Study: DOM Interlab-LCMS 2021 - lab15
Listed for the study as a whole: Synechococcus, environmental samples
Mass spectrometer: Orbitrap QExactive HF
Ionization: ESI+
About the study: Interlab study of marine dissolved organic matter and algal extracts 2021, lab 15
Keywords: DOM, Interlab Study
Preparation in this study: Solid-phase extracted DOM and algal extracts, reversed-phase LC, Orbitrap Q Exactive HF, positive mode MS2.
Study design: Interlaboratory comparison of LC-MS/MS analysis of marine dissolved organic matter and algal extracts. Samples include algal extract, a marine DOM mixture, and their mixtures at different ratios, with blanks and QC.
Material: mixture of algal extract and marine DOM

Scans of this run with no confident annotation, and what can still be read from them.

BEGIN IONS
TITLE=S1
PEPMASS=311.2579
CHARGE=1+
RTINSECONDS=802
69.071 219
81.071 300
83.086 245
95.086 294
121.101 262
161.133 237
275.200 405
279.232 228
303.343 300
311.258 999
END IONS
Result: Ion formula probably C19H35O3+.
Annotated peaks: 311.258 C19H35O3+ precursor; 279.232 C18H31O2+ loss of CH4O; 161.133 C12H17+; 121.101 C9H13+; 95.086 C7H11+; 83.086 C6H11+; 81.071 C6H9+; 69.071 C5H9+

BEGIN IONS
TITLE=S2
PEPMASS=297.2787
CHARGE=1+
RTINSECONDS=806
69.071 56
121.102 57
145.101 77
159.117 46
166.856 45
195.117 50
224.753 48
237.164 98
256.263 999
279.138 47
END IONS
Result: Ion formula probably C19H37O2+. This scan alone may not settle the call.

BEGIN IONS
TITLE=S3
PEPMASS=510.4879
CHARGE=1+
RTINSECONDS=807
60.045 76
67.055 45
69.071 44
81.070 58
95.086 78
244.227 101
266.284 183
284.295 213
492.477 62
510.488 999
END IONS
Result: C32H64NO3+; most likely C32H65NO4 as [M+H-H2O]+. No structure assigned. Likely class: Sphingolipids.
Annotated peaks: 510.488 C32H64NO3+ precursor; 492.477 C32H62NO2+ loss of H2O; 284.295 C18H38NO+; 266.284 C18H36N+; 244.227 C14H30NO2+; 95.086 C7H11+; 81.070 C6H9+; 69.071 C5H9+; 67.055 C5H7+; 60.045 C2H6NO+

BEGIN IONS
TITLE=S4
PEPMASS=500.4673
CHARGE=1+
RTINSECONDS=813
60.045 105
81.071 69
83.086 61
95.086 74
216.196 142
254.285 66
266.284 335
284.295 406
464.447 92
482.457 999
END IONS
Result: A weak lead: Cer 30:0;O3, C30H61NO4, [M+H]+.
Annotated peaks: 482.457 C30H60NO3+ loss of H2O; 464.447 C30H58NO2+ loss of 2 H2O; 284.295 C18H38NO+; 266.284 C18H36N+; 254.285 C17H36N+; 216.196 C12H26NO2+; 95.086 C7H11+; 83.086 C6H11+; 81.071 C6H9+; 60.045 C2H6NO+

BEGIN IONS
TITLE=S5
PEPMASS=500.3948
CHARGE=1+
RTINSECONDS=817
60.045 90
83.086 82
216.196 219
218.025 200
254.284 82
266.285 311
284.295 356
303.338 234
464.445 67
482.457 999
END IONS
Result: Unassigned.

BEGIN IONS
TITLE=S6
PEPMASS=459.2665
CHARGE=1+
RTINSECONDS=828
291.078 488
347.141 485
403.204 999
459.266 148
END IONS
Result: Ion formula probably C27H40O4P+.
Annotated peaks: 459.266 C27H40O4P+ precursor; 403.204 C23H32O4P+ loss of C4H8; 347.141 C19H24O4P+; 291.078 C15H16O4P+

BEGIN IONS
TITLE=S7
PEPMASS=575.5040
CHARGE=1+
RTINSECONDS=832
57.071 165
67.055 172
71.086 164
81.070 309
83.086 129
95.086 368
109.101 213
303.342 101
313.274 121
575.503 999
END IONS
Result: C37H67O4+; most likely C37H68O5 as [M+H-H2O]+. No structure assigned.
Annotated peaks: 575.503 C37H67O4+ precursor; 109.101 C8H13+; 95.086 C7H11+; 83.086 C6H11+; 81.070 C6H9+; 71.086 C5H11+; 67.055 C5H7+; 57.071 C4H9+

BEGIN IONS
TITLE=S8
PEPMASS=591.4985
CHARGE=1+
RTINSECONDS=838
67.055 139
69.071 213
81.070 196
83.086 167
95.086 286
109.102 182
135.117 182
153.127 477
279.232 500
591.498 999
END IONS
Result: Ion formula probably C37H67O5+.
Annotated peaks: 591.498 C37H67O5+ precursor; 279.232 C18H31O2+; 153.127 C10H17O+; 135.117 C10H15+; 109.102 C8H13+; 95.086 C7H11+; 83.086 C6H11+; 81.070 C6H9+; 69.071 C5H9+; 67.055 C5H7+

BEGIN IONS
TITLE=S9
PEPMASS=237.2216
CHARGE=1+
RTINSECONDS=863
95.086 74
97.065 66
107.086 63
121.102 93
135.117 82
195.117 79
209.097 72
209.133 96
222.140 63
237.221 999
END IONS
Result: C16H29O+; most likely C16H28O as [M+H]+. No structure assigned.
Annotated peaks: 237.221 C16H29O+ precursor; 135.117 C10H15+; 121.102 C9H13+; 107.086 C8H11+; 97.065 C6H9O+; 95.086 C7H11+

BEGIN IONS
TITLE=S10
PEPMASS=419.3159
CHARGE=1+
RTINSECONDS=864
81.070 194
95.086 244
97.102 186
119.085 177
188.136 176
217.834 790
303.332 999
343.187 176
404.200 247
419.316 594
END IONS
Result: By mass alone: 97.102 C7H13+, 95.086 C7H11+, 81.070 C6H9+.

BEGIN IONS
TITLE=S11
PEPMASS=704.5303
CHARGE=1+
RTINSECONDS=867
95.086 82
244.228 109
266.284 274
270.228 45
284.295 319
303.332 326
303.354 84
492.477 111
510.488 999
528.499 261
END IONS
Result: [M+H]+ of C38H73NO10; a weak lead is Alpha-Galactouronosylceramide II, CCCCCCCCCCCCCCCC(O)C(COC1OC(C(=O)O)C(O)C(O)C1O)NC(=O)C(O)CCCCCCCCCCCC or something close to it. Likely class: Sphingolipids.
Chance of each structure for C38H73NO10 [M+H]+: Alpha-Galactouronosylceramide II, CCCCCCCCCCCCCCCC(O)C(COC1OC(C(=O)O)C(O)C(O)C1O)NC(=O)C(O)CCCCCCCCCCCC: 0.69; none of these: 0.31
Annotated peaks: 528.499 C32H66NO4+; 510.488 C32H64NO3+; 284.295 C18H38NO+; 266.284 C18H36N+; 244.228 C14H30NO2+; 95.086 C7H11+

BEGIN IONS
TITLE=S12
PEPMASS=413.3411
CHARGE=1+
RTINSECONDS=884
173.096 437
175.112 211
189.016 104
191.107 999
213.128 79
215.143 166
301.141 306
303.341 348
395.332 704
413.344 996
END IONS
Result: C28H45O2+; most likely C28H44O2 as [M+H]+. No structure assigned. Likely class: Steroids and steroid derivatives.
Chance of each structure for C28H44O2 [M+H]+: CC(C)C(C)CCC(C)C1CCC2C3=C(CCC21C)C1(C)CCC(O)CC1=CC3=O (in silico): 0.15; none of these: 0.85
Annotated peaks: 413.344 C28H45O2+ precursor; 395.332 C28H43O+ loss of H2O; 215.143 C15H19O+; 213.128 C15H17O+; 191.107 C12H15O2+; 175.112 C12H15O+; 173.096 C12H13O+

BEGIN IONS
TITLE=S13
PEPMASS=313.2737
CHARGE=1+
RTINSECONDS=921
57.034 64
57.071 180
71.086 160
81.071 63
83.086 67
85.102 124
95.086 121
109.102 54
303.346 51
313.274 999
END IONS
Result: Likely the lipid MG 16:0 (C19H38O4, [M+H-H2O]+).
Annotated peaks: 313.274 C19H37O3+ precursor; 109.102 C8H13+; 95.086 C7H11+; 85.102 C6H13+; 83.086 C6H11+; 81.071 C6H9+; 71.086 C5H11+; 57.071 C4H9+; 57.034 C3H5O+

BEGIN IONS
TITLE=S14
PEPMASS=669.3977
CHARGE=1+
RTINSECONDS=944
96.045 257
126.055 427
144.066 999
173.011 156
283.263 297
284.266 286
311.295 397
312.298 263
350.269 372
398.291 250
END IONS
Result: By mass alone: 144.066 C6H10NO3+, 126.055 C6H8NO2+, 96.045 C5H6NO+.

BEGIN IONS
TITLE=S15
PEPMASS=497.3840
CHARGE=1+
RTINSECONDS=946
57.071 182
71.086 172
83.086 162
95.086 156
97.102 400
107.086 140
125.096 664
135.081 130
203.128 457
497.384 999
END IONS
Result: Ion formula probably C29H53O6+.
Annotated peaks: 497.384 C29H53O6+ precursor; 203.128 C10H19O4+; 135.081 C9H11O+; 125.096 C8H13O+; 107.086 C8H11+; 97.102 C7H13+; 95.086 C7H11+; 83.086 C6H11+; 71.086 C5H11+; 57.071 C4H9+

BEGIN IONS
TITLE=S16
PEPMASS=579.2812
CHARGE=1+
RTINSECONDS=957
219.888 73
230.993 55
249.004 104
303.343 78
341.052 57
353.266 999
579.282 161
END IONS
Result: Likely the lipid SQMG 16:0 (C25H48O11S, [M+Na]+).
Annotated peaks: 579.282 C25H48NaO11S+ precursor; 353.266 C19H38NaO4+; 341.052 C9H18NaO10S+
